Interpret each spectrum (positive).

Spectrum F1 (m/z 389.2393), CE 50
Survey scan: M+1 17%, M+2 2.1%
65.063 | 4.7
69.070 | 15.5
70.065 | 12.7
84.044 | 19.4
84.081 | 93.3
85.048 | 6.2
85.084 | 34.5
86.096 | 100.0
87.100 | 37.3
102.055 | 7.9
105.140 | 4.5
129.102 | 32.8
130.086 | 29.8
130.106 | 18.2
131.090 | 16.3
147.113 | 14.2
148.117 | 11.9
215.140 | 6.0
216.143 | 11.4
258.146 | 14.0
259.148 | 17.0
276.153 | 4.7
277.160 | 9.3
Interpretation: C17H33N4O6+; most likely C17H32N4O6 as [M+H]+. No structure assigned. Class: Polypeptides. Retention time: 747 s.
Structure candidates for C17H32N4O6 [M+H]+, most likely first: IEK, CCC(C)C(N)C(=O)NC(CCC(=O)O)C(=O)NC(CCCCN)C(=O)O, p=0.26 | not listed, p=0.74
Annotated peaks: m/z 215.140 C10H19N2O3+ | m/z 147.113 C6H15N2O2+ | m/z 130.086 C6H12NO2+ | m/z 129.102 C6H13N2O+ | m/z 102.055 C4H8NO2+ | m/z 86.096 C5H12N+ | m/z 84.081 C5H10N+ | m/z 84.044 C4H6NO+ | m/z 70.065 C4H8N+ | m/z 69.070 C5H9+

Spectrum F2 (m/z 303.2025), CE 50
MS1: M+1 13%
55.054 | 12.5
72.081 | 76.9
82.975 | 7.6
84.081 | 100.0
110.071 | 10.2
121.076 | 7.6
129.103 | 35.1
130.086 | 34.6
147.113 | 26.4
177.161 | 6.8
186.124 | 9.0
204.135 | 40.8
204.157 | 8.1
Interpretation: [M+H]+ of C13H26N4O4; a weak lead is valylglycyllysine, CC(C)C(N)C(=O)NCC(=O)NC(CCCCN)C(=O)O or something close to it. Retention time: 747 s.
Structure candidates for C13H26N4O4 [M+H]+, most likely first: valylglycyllysine, CC(C)C(N)C(=O)NCC(=O)NC(CCCCN)C(=O)O, p=0.64 | not listed, p=0.36
Annotated peaks: m/z 204.135 C8H18N3O3+ loss of C5H9NO | m/z 186.124 C8H16N3O2+ | m/z 147.113 C6H15N2O2+ | m/z 130.086 C6H12NO2+ | m/z 129.103 C6H13N2O+ | m/z 121.076 C7H9N2+ | m/z 110.071 C5H8N3+ | m/z 84.081 C5H10N+ | m/z 72.081 C4H10N+ | m/z 55.054 C4H7+

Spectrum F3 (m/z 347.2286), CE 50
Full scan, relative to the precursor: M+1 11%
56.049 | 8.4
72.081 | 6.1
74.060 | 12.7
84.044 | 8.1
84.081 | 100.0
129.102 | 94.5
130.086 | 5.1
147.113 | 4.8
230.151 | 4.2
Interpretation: [M+H]+ of C15H30N4O5; a weak lead is Lys-Leu-Ser, CC(C)CC(NC(=O)C(N)CCCCN)C(=O)NC(CO)C(=O)O or something close to it. Retention time: 747 s.
Structure candidates for C15H30N4O5 [M+H]+, most likely first: Lys-Leu-Ser, CC(C)CC(NC(=O)C(N)CCCCN)C(=O)NC(CO)C(=O)O, p=0.21 | Lys-Ile-Ser, CCC(C)C(NC(=O)C(N)CCCCN)C(=O)NC(CO)C(=O)O, p=0.05 | not listed, p=0.74
Annotated peaks: m/z 147.113 C6H15N2O2+ | m/z 130.086 C6H12NO2+ | m/z 129.102 C6H13N2O+ | m/z 84.081 C5H10N+ | m/z 84.044 C4H6NO+ | m/z 74.060 C3H8NO+ | m/z 72.081 C4H10N+ | m/z 56.049 C3H6N+

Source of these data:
Species: Escherichia coli
Instrument: Thermo Orbitrap Exploris 240
Strain: clinical isolate
Material: culture supernatant
Time: 4 h
Dose: 4x MIC
Study: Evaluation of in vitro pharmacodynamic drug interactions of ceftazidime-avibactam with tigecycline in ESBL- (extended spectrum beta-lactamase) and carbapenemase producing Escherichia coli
